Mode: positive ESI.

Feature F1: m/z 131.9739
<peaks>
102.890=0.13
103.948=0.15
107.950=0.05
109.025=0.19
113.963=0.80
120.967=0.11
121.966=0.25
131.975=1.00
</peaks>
Likely inorganic or metal-containing ion. Confidence 0.80. RT 10.0 min.

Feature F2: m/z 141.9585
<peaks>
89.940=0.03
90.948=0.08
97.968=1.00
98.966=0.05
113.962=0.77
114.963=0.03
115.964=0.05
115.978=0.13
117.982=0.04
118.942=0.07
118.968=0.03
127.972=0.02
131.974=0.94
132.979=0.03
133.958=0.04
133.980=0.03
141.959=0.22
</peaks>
Likely inorganic or metal-containing ion. Confidence 0.80. RT 10.0 min.

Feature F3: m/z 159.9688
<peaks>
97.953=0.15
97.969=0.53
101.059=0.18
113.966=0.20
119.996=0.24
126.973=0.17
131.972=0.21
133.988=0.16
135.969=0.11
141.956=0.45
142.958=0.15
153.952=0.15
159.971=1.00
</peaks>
Tentative composition C4H2NO4S+. A better scan would help confirm this. RT 10.0 min.

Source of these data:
Organism: Homo sapiens
MS platform: maXis
Preparation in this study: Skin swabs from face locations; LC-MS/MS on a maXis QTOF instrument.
Sample metadata: material: facial skin swab; treatment: Colgate facial cleanser; time: day 1, 24 hours after first use
Study: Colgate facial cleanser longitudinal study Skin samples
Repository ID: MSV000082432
